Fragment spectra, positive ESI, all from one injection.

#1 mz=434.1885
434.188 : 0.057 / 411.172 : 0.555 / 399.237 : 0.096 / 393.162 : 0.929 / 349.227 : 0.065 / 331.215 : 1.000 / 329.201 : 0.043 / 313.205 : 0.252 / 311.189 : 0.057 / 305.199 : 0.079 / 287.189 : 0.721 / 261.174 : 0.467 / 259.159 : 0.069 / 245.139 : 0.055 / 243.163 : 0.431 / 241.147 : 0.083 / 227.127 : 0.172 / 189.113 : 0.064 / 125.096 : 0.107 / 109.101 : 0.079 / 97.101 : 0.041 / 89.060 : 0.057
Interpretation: Low-mass fragments fit 125.096 C8H13O+, 109.101 C8H13+, 89.060 C4H9O2+. It comes off at 333 s.

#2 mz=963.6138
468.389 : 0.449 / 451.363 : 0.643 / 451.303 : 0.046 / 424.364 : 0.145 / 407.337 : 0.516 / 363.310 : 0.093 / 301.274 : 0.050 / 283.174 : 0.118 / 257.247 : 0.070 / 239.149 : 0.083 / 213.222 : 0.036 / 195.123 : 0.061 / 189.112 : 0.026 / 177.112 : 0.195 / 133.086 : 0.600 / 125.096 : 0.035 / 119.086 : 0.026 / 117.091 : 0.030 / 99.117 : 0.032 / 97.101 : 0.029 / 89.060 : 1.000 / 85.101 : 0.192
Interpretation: Low-mass fragments fit 133.086 C6H13O3+, 89.060 C4H9O2+, 85.101 C6H13+. It comes off at 350 s.

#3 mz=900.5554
820.599 : 0.181 / 803.570 : 0.069 "C40H83O15+" / 301.273 : 0.032 / 283.176 : 0.024 / 257.248 : 0.058 "C16H33O2+" / 221.137 : 0.022 / 177.112 : 0.135 "C8H17O4+" / 175.096 : 0.022 / 133.086 : 0.438 "C6H13O3+" / 131.070 : 0.052 "C6H11O3+" / 117.091 : 0.099 "C6H13O2+" / 111.117 : 0.027 / 97.101 : 0.028 / 89.060 : 1.000 "C4H9O2+" / 87.044 : 0.154 "C4H7O2+" / 85.101 : 0.150 "C6H13+" / 81.070 : 0.021
Interpretation: Tentatively CCCCCCCCCCCCOCCOCCOCCOCCOCCOCCOCCOCCOCCOCCOCCOCCOCCOCCOS(=O)(=O)O or a related isomer (C40H82O18S, [M+NH4]+). It comes off at 361 s.
Possible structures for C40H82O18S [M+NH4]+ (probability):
- CCCCCCCCCCCCOCCOCCOCCOCCOCCOCCOCCOCCOCCOCCOCCOCCOCCOCCOS(=O)(=O)O, p=53%
- something else, p=47%

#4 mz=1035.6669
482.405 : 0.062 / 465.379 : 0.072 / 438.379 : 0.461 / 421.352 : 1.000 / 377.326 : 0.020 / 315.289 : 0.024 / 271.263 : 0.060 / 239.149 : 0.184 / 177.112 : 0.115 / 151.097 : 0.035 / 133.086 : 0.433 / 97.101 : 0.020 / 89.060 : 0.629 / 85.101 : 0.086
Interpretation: Low-mass fragments fit 133.086 C6H13O3+, 89.060 C4H9O2+, 85.101 C6H13+. It comes off at 377 s.

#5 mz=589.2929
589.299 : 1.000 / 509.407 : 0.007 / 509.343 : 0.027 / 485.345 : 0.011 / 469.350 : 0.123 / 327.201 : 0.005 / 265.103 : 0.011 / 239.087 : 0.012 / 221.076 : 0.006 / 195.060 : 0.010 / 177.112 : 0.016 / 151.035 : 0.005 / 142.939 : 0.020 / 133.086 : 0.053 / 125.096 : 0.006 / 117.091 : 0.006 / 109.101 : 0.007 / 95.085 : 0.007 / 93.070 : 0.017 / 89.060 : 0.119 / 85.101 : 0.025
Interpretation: Low-mass fragments fit 133.086 C6H13O3+, 109.101 C8H13+, 95.085 C7H11+, 93.070 C7H9+, 89.060 C4H9O2+, 85.101 C6H13+. It comes off at 381 s.

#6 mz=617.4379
617.438 : 1.000 "precursor" / 520.270 : 0.042 / 477.355 : 0.060 / 402.488 : 0.041 / 361.197 : 0.153 "C19H30NaO5+" / 333.168 : 0.382 "C17H26NaO5+" / 168.790 : 0.033 / 86.946 : 0.037 / 75.976 : 0.033
Interpretation: Tentative composition C35H62NaO7+. It comes off at 509 s.

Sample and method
Study organism: Homo sapiens
Mass spectrometer: Q Exactive
Material: surface swab
Setting: house
Extract: ethanol
Data set: Homechem LCMS data
Keywords: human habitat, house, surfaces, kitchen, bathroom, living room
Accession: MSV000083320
